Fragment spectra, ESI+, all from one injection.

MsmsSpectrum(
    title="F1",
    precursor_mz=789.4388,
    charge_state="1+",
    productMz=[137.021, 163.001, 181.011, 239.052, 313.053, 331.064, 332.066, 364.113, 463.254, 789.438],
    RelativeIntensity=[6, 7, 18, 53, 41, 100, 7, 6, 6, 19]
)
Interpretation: C41H66NaO13+; most likely C41H66O13 as [M+Na]+. No structure assigned. Retention 4.5 min.
Peak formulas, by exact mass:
- m/z 137.021 C5H6NaO3+
- m/z 163.001 C6H4NaO4+
- m/z 181.011 C6H6NaO5+
- m/z 239.052 C9H12NaO6+
- m/z 313.053 C11H14NaO9+
- m/z 331.064 C11H16NaO10+
- m/z 789.438 precursor

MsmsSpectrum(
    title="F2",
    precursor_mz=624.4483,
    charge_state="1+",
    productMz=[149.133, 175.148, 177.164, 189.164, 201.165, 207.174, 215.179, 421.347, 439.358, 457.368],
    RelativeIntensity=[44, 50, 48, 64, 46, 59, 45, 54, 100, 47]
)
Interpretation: C35H62NO8+; most likely C35H58O8 as [M+NH4]+. No structure assigned. Class: Prenol lipids. Retention 4.5 min.
Peak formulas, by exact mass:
- m/z 149.133 C11H17+
- m/z 175.148 C13H19+
- m/z 177.164 C13H21+
- m/z 189.164 C14H21+
- m/z 201.165 C15H21+
- m/z 207.174 C14H23O+
- m/z 215.179 C16H23+
- m/z 457.368 C30H49O3+
Possible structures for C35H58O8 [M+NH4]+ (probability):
- 0.13 CC1(C)CC2C3=CCC4C5(C)CCC(O)C(C)(CO)C5CCC4(C)C3(C)CCC2(C)C(OC2OCC(O)C(O)C2O)C1O
- 0.05 CC1(C)CC2C3=CCC4C5(C)CCC(O)C(C)(CO)C5CCC4(C)C3(C)CCC2(C)C(O)C1OC1OCC(O)C(O)C1O
- 0.82 other

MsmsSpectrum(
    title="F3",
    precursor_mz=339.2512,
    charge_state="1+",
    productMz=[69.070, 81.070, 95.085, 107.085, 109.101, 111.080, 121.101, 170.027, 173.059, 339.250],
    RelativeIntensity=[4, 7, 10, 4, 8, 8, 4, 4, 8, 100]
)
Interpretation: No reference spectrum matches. No confident formula. Low-mass fragments fit 121.101 C9H13+, 109.101 C8H13+, 107.085 C8H11+, 95.085 C7H11+, 81.070 C6H9+, 69.070 C5H9+. Retention 4.5 min.

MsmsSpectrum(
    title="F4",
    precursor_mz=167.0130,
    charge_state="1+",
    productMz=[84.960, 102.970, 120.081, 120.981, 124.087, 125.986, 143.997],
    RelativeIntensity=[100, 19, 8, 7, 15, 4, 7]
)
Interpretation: Probably not a sample metabolite as such: calcium adduct ion, CaC5H7N2O2+. Retention 4.6 min.

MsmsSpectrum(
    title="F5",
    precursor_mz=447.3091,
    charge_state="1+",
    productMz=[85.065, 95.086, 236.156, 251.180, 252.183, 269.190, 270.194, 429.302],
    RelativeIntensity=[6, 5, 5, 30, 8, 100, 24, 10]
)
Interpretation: Ion formula C25H44NaO5+; adduct and structure open. This ion alone may not settle the call. Retention 4.6 min.

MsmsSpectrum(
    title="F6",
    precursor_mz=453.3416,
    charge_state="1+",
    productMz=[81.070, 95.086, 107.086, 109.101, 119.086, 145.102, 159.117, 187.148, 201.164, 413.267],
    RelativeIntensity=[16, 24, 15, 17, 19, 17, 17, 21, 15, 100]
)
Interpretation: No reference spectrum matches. No confident formula. Low-mass fragments fit 159.117 C12H15+, 145.102 C11H13+, 119.086 C9H11+, 109.101 C8H13+, 107.086 C8H11+, 95.086 C7H11+, 81.070 C6H9+. Retention 4.6 min.

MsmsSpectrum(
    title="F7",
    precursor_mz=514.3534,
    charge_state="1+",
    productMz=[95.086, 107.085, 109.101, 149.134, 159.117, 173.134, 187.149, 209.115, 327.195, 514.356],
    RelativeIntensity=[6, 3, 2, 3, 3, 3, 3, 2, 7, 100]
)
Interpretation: Best ion formula, uncertain: C31H48NO5+. Retention 4.6 min.
Peak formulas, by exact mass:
- m/z 95.086 C7H11+
- m/z 107.085 C8H11+
- m/z 109.101 C8H13+
- m/z 159.117 C12H15+
- m/z 173.134 C13H17+
- m/z 187.149 C14H19+
- m/z 327.195 C21H27O3+
- m/z 514.356 precursor

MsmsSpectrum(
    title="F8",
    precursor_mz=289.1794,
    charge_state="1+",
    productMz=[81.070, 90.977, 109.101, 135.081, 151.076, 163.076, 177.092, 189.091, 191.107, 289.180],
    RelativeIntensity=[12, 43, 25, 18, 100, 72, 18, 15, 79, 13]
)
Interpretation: C18H25O3+; most likely C18H24O3 as [M+H]+. No structure assigned. Retention 4.6 min.
Peak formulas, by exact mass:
- m/z 81.070 C6H9+
- m/z 109.101 C8H13+
- m/z 135.081 C9H11O+
- m/z 151.076 C9H11O2+
- m/z 163.076 C10H11O2+
- m/z 177.092 C11H13O2+
- m/z 189.091 C12H13O2+
- m/z 191.107 C12H15O2+ (loss of C6H10O)
- m/z 289.180 precursor

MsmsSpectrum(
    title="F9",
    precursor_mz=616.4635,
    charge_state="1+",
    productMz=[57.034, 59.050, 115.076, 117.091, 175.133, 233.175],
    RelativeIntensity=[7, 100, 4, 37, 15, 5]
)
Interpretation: [M+NH4]+ of C30H62O11, probably PPG (10), CC(O)COC(C)COC(C)COC(C)COC(C)COC(C)COC(C)COC(C)COC(C)COC(C)CO. Class: Organooxygen compounds. Retention 4.6 min.
Peak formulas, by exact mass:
- m/z 57.034 C3H5O+
- m/z 59.050 C3H7O+
- m/z 115.076 C6H11O2+
- m/z 117.091 C6H13O2+
- m/z 175.133 C9H19O3+
- m/z 233.175 C12H25O4+
Possible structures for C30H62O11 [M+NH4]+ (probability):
- 0.81 PPG (10), CC(O)COC(C)COC(C)COC(C)COC(C)COC(C)COC(C)COC(C)COC(C)COC(C)CO
- 0.06 CC(O)COC(C)COC(C)COC(C)COC(C)COCC(C)OCC(C)OCC(C)OCC(C)OCC(C)O
- 0.13 other

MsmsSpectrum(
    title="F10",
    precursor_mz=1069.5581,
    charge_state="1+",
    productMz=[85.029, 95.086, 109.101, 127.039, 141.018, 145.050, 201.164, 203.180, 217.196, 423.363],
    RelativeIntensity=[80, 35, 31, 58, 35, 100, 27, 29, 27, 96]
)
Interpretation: [M+H]+ of C54H84O21; probably Soyasaponin bg, CC1=C(O)C(=O)CC(OC2CC(C)(C)CC3C4=CCC5C6(C)CCC(OC7OC(C(=O)O)C(O)C(O)C7OC7OC(CO)C(O)C(O)C7OC7OC(C)C(O)C(O)C7O)C(C)(CO)C6CCC5(C)C4(C)CCC23C)O1 or a near isomer. Retention 4.6 min.
Peak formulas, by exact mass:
- m/z 85.029 C4H5O2+
- m/z 95.086 C7H11+
- m/z 109.101 C8H13+
- m/z 127.039 C6H7O3+
- m/z 141.018 C6H5O4+
- m/z 145.050 C6H9O4+
- m/z 201.164 C15H21+
- m/z 203.180 C15H23+
- m/z 217.196 C16H25+
- m/z 423.363 C30H47O+
Possible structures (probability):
- 0.21 Soyasaponin bg, CC1=C(O)C(=O)CC(OC2CC(C)(C)CC3C4=CCC5C6(C)CCC(OC7OC(C(=O)O)C(O)C(O)C7OC7OC(CO)C(O)C(O)C7OC7OC(C)C(O)C(O)C7O)C(C)(CO)C6CCC5(C)C4(C)CCC23C)O1 as [M+H]+
- 0.03 Primulic acid, CC1OC(OC2C(OC3CCC4(C)C(CCC5(C)C4CC=C4C6CC(C)(C)CCC6(CO)C(O)CC45C)C3(C)C)OC(C(=O)O)C(OC3OC(COC4OC(CO)C(O)C(O)C4O)C(O)C(O)C3O)C2O)C(O)C(O)C1O as [M+H-2H2O]+
- 0.76 other

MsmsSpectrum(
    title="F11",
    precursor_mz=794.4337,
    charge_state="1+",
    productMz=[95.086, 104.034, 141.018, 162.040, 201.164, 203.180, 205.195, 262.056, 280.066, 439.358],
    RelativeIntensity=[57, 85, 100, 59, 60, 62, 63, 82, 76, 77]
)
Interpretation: C41H64NO14+; most likely C41H63NO14 as [M+H]+. No structure assigned. Class: Prenol lipids. Retention 4.6 min.
Peak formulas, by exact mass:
- m/z 95.086 C7H11+
- m/z 104.034 C3H6NO3+
- m/z 141.018 C6H5O4+
- m/z 162.040 C5H8NO5+
- m/z 201.164 C15H21+
- m/z 203.180 C15H23+
- m/z 205.195 C15H25+
- m/z 262.056 C9H12NO8+
- m/z 280.066 C9H14NO9+
- m/z 439.358 C30H47O2+

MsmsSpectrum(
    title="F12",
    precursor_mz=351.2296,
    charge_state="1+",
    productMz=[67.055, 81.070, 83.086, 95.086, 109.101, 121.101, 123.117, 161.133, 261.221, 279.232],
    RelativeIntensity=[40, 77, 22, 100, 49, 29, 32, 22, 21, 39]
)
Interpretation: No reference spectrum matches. Tentative formulas, best first: C19H31N2O4+ (100% of fragment height). Low-mass fragments fit 161.133 C12H17+, 123.117 C9H15+, 121.101 C9H13+, 109.101 C8H13+, 95.086 C7H11+, 83.086 C6H11+, 81.070 C6H9+, 67.055 C5H7+. Retention 4.6 min.

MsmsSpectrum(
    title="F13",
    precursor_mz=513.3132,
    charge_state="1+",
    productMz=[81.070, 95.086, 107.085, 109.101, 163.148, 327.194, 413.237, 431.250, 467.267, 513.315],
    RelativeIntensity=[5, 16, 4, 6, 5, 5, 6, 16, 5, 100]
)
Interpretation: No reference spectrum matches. No confident formula. Low-mass fragments fit 163.148 C12H19+, 109.101 C8H13+, 107.085 C8H11+, 95.086 C7H11+, 81.070 C6H9+. Retention 4.7 min.

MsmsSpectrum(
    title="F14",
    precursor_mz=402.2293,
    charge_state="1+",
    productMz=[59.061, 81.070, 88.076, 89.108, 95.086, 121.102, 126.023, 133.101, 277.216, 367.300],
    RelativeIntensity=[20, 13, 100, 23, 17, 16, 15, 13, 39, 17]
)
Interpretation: Best ion formula, uncertain: C20H36NO5S+. This ion alone may not settle the call. Retention 4.7 min.
Peak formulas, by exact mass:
- m/z 81.070 C6H9+
- m/z 88.076 C4H10NO+
- m/z 95.086 C7H11+
- m/z 121.102 C9H13+
- m/z 126.023 C2H8NO3S+
- m/z 133.101 C10H13+
- m/z 277.216 C18H29O2+

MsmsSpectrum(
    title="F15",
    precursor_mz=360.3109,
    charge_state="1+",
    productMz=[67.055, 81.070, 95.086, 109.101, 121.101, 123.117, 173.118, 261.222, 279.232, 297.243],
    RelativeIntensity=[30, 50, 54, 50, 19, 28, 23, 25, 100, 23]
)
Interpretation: C20H42NO4+; most likely C20H38O4 as [M+NH4]+. No structure assigned. Retention 4.7 min.
Peak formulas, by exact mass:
- m/z 67.055 C5H7+
- m/z 81.070 C6H9+
- m/z 95.086 C7H11+
- m/z 109.101 C8H13+
- m/z 121.101 C9H13+
- m/z 123.117 C9H15+
- m/z 173.118 C9H17O3+
- m/z 261.222 C18H29O+ (loss of C2H13NO3)
- m/z 279.232 C18H31O2+ (loss of C2H11NO2)
- m/z 297.243 C18H33O3+ (loss of C2H9NO)

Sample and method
Source: Mus musculus
Acquired on: QExactive
Study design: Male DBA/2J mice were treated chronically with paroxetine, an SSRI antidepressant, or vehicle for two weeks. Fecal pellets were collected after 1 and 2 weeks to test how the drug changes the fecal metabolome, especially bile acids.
Run details: material: feces; time: 2 weeks; strain: DBA/2J
Data set: Mouse Paroxetine administration
